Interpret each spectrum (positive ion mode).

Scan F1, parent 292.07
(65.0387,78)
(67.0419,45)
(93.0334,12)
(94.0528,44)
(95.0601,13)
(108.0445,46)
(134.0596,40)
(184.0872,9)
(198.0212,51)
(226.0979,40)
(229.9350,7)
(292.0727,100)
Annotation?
Small ions: 134.0596 C8H8NO+, 108.0445 C6H6NO+, 95.0601 C5H7N2+, 93.0334 C6H5O+, 65.0387 C5H5+. It comes off at 12.3 min.

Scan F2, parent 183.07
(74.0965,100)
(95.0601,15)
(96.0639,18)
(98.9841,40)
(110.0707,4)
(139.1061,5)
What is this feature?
Small ions: 95.0601 C5H7N2+. It comes off at 12.3 min.

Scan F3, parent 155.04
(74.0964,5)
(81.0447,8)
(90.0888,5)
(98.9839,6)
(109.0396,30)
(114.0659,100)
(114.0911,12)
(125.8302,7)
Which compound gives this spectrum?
Small ions: 81.0447 C4H5N2+. It comes off at 12.6 min.

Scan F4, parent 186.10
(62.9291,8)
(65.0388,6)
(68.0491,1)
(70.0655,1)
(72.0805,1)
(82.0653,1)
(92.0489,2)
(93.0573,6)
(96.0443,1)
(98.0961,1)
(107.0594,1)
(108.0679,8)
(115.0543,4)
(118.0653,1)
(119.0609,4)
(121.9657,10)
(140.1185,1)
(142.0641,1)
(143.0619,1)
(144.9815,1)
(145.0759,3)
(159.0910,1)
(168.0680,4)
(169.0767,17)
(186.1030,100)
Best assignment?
Small ions: 65.0388 C5H5+. It comes off at 12.7 min.

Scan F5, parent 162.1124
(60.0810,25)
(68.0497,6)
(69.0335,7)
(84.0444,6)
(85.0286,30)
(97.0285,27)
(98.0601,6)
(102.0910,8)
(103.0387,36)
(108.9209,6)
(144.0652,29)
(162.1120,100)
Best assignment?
Small ions: 103.0387 C4H7O3+, 102.0910 C5H12NO+, 60.0810 C3H10N+. It comes off at 12.8 min.

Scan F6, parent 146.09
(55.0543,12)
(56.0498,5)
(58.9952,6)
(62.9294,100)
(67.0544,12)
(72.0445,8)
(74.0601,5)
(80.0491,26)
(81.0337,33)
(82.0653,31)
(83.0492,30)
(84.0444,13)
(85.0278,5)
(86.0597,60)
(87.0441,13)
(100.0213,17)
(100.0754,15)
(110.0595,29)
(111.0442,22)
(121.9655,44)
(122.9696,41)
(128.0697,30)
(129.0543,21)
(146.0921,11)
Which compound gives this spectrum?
Not annotated. It comes off at 12.8 min.

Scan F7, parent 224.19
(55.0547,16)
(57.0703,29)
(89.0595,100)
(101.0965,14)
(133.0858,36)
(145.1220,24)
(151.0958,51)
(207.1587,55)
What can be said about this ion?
Unknown. It comes off at 13.0 min.

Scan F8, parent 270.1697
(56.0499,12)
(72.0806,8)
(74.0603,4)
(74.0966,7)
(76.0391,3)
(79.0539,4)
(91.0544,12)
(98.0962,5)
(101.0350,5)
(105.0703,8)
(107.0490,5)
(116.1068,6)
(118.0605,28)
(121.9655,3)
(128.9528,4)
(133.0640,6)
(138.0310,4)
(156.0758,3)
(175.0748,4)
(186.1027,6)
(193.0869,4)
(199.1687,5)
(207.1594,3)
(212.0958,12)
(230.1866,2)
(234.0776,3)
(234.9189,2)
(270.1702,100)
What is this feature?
Small ions: 116.1068 C6H14NO+, 107.0490 C7H7O+, 105.0703 C8H9+, 98.0962 C6H12N+, 91.0544 C7H7+, 79.0539 C6H7+, 76.0391 C2H6NO2+, 74.0966 C4H12N+, 74.0603 C3H8NO+, 72.0806 C4H10N+, 56.0499 C3H6N+. Often a marker: 91.0544 (benzyl or tropylium); isomers are possible. It comes off at 13.0 min.

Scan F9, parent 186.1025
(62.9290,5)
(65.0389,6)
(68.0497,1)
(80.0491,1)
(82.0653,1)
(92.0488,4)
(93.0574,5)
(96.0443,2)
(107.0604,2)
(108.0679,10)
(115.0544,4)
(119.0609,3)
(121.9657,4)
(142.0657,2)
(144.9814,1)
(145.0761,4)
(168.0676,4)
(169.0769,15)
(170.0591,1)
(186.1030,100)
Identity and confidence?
Small ions: 145.0761 C9H9N2+, 115.0544 C9H7+, 107.0604 C6H7N2+, 65.0389 C5H5+. It comes off at 13.0 min.

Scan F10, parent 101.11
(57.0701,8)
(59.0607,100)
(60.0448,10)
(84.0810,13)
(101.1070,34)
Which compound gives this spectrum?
Unassigned. It comes off at 13.5 min.

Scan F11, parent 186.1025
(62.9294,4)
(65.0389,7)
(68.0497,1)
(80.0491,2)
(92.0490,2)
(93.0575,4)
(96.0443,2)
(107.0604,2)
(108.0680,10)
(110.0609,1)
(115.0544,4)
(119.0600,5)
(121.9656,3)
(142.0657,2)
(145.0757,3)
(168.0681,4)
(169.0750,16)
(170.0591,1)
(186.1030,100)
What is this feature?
Small ions: 145.0757 C9H9N2+, 119.0600 C7H7N2+, 115.0544 C9H7+, 107.0604 C6H7N2+, 92.0490 C6H6N+, 80.0491 C5H6N+, 65.0389 C5H5+. It comes off at 14.1 min.

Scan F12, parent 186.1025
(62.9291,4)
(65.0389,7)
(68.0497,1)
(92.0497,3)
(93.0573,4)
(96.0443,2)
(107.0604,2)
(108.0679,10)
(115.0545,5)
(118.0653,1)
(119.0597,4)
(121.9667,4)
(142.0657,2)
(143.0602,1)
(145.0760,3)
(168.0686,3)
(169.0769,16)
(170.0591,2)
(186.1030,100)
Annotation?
Small ions: 145.0760 C9H9N2+, 118.0653 C8H8N+, 115.0545 C9H7+, 107.0604 C6H7N2+, 92.0497 C6H6N+, 65.0389 C5H5+. It comes off at 14.6 min.

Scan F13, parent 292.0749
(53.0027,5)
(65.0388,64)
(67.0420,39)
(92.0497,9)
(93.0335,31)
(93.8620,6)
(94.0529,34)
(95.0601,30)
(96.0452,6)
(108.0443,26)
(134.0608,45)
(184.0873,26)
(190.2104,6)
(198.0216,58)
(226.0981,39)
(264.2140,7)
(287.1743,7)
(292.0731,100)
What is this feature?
Small ions: 108.0443 C6H6NO+, 95.0601 C5H7N2+, 93.0335 C6H5O+, 92.0497 C6H6N+, 65.0388 C5H5+. It comes off at 15.0 min.

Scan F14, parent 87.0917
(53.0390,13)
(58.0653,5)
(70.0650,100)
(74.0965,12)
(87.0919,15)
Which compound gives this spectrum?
Small ions: 70.0650 C4H8N+. Often a marker: 70.0650 (proline immonium); isomers are possible. It comes off at 15.4 min.

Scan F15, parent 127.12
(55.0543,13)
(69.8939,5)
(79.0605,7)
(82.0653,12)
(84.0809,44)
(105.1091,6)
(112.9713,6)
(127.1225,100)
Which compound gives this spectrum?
Unassigned. It comes off at 15.8 min.

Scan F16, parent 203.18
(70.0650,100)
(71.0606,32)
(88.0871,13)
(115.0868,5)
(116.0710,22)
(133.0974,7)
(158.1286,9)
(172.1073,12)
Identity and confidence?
Unknown. It comes off at 16.1 min.

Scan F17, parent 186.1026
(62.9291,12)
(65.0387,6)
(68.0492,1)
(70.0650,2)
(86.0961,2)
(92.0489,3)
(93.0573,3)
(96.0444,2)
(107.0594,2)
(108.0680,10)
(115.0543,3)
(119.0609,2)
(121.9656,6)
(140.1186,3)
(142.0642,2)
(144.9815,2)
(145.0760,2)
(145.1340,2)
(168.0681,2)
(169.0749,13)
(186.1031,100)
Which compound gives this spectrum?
Small ions: 145.0760 C9H9N2+, 115.0543 C9H7+, 86.0961 C5H12N+, 70.0650 C4H8N+, 68.0492 C4H6N+, 65.0387 C5H5+. Often a marker: 70.0650 (proline immonium); isomers are possible. It comes off at 16.2 min.

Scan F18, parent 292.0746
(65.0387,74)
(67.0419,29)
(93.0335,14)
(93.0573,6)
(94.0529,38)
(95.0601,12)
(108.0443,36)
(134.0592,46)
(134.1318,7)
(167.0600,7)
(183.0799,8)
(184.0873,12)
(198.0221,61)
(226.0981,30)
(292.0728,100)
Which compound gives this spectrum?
Small ions: 108.0443 C6H6NO+, 95.0601 C5H7N2+, 93.0335 C6H5O+, 65.0387 C5H5+. It comes off at 16.6 min.

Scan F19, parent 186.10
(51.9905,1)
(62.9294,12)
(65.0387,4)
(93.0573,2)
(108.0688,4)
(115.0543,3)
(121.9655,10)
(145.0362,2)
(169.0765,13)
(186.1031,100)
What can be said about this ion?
Small ions: 65.0387 C5H5+. It comes off at 16.8 min.

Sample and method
Organism: Homo sapiens
Acquired on: Q Exactive
Method: pHILIC, Q Exactive, positive mode MS/MS
Clinical group: resistant hypertension patients
Extract: chloroform/methanol/water (1:3:1)
Material: urine
Smoking: ExSmoker
Title: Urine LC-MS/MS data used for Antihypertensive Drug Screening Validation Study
